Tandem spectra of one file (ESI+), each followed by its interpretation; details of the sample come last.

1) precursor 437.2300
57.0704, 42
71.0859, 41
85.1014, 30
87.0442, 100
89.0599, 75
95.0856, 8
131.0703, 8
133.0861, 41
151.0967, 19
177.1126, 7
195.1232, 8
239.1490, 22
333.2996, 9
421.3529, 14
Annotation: Small ions: 95.0856 C7H11+, 89.0599 C4H9O2+, 87.0442 C4H7O2+, 85.1014 C6H13+, 71.0859 C5H11+, 57.0704 C4H9+. Formula candidates: C20H38O8P+ (score 0.30, explains 89%). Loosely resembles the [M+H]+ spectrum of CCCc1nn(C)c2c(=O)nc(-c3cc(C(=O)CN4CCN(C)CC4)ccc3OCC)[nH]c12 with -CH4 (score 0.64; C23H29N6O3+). tR 305 s.

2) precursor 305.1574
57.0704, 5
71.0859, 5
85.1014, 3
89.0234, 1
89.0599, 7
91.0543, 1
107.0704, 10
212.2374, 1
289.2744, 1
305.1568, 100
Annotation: Likely Hexaethylene glycol, OCCOCCOCCOCCOCCOCCO (C12H26O7, [M+Na]+). Class: Organooxygen compounds. Another ion of the same compound would help confirm this. (p = 0.81). tR 295 s.
Peak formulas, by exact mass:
305.1568 = precursor
107.0704 = C4H11O3+ (*OCCOCCO)
91.0543 = C7H7+
89.0599 = C4H9O2+ (*CCOCCO)
89.0234 = C3H5O3+
85.1014 = C6H13+
71.0859 = C5H11+
57.0704 = C4H9+

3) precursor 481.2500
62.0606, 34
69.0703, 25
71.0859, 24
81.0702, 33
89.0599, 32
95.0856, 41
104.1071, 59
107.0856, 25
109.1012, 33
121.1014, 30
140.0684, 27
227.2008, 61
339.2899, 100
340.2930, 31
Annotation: Small ions: 121.1014 C9H13+, 109.1012 C8H13+, 107.0856 C8H11+, 104.1071 C5H14NO+, 95.0856 C7H11+, 89.0599 C4H9O2+, 81.0702 C6H9+, 71.0859 C5H11+, 69.0703 C5H9+, 62.0606 C2H8NO+. tR 250 s.

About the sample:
Source: Homo sapiens
Acquired on: Q Exactive
Study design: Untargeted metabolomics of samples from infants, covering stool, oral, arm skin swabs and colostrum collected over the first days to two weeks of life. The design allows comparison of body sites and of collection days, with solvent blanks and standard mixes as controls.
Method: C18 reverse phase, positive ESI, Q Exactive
Material: feces
Extract: ethanol-water (9:1)
